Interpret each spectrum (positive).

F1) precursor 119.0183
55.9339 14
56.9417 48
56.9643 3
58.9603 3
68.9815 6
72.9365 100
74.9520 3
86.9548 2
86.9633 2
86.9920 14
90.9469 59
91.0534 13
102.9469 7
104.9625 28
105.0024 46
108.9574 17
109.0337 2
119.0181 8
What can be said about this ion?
Likely inorganic or metal-containing ion. Confidence 0.80. Retention 1083 s.

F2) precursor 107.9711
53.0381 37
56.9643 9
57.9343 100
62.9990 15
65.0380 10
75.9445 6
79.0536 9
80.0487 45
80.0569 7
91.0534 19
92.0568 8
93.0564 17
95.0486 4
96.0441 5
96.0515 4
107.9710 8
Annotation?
Reads as nickel adduct ion (NiCH6O2+). This scan alone may not settle the call. Confidence 0.80. Retention 1082 s.

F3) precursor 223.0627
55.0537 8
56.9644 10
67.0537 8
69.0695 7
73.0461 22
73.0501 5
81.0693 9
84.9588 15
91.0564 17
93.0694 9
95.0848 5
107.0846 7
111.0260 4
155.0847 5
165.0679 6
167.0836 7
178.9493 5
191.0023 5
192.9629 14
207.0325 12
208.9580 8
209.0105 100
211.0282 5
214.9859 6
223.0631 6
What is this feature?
Low-mass fragments fit 107.0846 C8H11+, 93.0694 C7H9+, 81.0693 C6H9+, 69.0695 C5H9+, 67.0537 C5H7+, 55.0537 C4H7+. Retention 1085 s.

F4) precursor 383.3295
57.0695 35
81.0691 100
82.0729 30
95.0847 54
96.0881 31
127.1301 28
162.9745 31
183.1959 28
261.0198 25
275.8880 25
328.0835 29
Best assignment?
Best ion formula, uncertain: C27H43O+. Much of the strong signal is not assigned to this ion. Retention 1082 s.

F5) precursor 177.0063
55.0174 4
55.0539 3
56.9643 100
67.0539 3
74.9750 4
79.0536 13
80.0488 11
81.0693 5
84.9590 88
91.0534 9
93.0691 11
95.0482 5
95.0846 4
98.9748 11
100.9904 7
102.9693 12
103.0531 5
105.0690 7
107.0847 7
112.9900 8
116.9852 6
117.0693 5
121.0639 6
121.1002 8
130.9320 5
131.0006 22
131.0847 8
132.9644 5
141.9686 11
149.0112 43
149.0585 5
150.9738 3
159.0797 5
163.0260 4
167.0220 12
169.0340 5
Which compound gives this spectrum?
Reads as calcium adduct ion (CaC4H9O5+). Confidence 0.90. Retention 1086 s.

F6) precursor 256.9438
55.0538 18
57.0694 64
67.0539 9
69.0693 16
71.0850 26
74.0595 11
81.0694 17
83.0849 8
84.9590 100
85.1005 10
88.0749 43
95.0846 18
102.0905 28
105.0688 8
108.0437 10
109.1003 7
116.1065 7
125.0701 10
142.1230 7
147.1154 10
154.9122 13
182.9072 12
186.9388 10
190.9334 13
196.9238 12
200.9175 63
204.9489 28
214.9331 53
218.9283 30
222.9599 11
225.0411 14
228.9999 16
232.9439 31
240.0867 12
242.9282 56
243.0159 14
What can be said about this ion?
Likely inorganic or metal-containing ion. Confidence 0.80. Retention 1085 s.

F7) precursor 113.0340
53.0018 3
56.9643 7
57.0330 4
62.9286 42
63.9418 4
64.9496 9
65.0381 3
67.0173 3
67.0537 14
68.0126 6 C3H2NO+ (loss of CH3NO)
69.0442 3
70.0282 100 C3H4NO+ (loss of HNCO)
71.0486 5
78.9964 2
80.9444 39
95.0232 7 C4H3N2O+ (loss of H2O)
95.0486 3
96.0073 61 C4H2NO2+ (loss of NH3)
97.0068 4
98.9549 10
99.0024 5
113.0337 85 C4H5N2O2+ precursor
What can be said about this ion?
Likely Uracil, O=c1cc[nH]c(=O)[nH]1 or a close isomer (C4H4N2O2, [M+H]+). Likely class: Diazines. Confidence 0.78. Retention 1086 s.
Possible structures for C4H4N2O2 [M+H]+ (probability): 0.39 Uracil, O=c1cc[nH]c(=O)[nH]1; 0.61 none of these

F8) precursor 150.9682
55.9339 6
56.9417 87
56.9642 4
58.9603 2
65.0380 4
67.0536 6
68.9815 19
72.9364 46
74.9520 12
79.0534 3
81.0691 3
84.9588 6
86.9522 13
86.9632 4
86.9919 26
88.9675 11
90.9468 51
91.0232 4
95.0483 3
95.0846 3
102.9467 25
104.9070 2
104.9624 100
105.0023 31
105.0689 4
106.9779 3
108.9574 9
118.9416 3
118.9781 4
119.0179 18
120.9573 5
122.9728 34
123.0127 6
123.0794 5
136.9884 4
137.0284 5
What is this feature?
Reads as iron adduct ion (FeC2H7O4+). Confidence 0.97. Retention 1083 s.

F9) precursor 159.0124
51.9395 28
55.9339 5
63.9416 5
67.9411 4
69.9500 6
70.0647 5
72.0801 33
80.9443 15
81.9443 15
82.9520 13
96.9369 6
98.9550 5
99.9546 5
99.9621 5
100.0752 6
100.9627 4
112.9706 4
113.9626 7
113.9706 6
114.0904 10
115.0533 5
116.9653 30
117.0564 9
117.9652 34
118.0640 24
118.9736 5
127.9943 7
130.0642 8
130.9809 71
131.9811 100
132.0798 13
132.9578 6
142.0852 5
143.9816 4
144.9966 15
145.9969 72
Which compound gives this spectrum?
Likely inorganic or metal-containing ion. This scan alone may not settle the call. Confidence 0.78. Retention 1085 s.

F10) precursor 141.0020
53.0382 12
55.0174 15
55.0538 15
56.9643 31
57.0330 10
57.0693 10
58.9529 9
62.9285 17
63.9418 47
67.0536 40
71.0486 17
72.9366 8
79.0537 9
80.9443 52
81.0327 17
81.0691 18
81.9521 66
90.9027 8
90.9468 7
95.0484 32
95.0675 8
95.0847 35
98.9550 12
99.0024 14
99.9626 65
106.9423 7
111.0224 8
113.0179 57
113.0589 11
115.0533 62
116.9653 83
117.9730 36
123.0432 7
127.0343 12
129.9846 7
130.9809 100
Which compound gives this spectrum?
Likely inorganic or metal-containing ion. This scan alone may not settle the call. Confidence 0.78. Retention 1084 s.

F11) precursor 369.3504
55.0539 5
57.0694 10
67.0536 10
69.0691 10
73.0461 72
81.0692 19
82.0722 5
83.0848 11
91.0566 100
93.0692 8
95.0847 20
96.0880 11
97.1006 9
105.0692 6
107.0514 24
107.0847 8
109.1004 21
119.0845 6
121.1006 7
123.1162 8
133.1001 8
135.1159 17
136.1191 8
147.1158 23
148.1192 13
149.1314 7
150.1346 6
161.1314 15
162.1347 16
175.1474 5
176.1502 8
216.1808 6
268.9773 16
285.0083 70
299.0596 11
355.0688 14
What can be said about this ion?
Ion formula C27H45+; adduct and structure open. This scan alone may not settle the call. Much of the strong signal is not assigned to this ion. Retention 1083 s.

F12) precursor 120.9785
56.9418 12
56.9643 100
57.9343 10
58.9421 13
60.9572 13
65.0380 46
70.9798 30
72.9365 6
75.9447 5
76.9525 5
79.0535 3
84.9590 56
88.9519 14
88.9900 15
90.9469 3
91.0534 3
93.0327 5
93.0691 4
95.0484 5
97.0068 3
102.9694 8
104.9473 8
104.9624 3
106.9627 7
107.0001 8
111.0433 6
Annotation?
Likely inorganic or metal-containing ion. This scan alone may not settle the call. Confidence 0.78. Retention 1083 s.

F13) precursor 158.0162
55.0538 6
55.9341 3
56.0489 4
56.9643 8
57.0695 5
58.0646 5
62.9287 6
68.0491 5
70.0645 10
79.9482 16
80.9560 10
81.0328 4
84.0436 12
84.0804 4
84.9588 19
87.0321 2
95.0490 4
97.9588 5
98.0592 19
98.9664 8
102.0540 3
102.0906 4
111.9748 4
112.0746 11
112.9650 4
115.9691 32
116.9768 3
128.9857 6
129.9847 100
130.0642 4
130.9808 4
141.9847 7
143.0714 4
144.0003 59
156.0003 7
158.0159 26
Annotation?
Likely inorganic or metal-containing ion. This scan alone may not settle the call. Confidence 0.78. Retention 1085 s.

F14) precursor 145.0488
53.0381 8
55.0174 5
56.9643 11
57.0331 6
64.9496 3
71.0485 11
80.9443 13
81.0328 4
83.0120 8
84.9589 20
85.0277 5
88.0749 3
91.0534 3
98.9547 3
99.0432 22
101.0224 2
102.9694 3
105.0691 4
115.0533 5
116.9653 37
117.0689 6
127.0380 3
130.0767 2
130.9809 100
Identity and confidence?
Best ion formula, uncertain: C6H9O4+. Much of the strong signal is not assigned to this ion. Retention 1085 s.

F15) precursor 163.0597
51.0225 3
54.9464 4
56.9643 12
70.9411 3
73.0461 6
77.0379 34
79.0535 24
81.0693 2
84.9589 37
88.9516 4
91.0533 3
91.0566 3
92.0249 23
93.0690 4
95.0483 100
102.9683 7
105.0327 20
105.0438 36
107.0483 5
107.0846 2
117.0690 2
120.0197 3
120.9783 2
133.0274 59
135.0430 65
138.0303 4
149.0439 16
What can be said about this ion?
Best ion formula, uncertain: C6H11O5+. This ion alone may not settle the call. Retention 1082 s.

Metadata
MS platform: Orbitrap Fusion Lumos
Study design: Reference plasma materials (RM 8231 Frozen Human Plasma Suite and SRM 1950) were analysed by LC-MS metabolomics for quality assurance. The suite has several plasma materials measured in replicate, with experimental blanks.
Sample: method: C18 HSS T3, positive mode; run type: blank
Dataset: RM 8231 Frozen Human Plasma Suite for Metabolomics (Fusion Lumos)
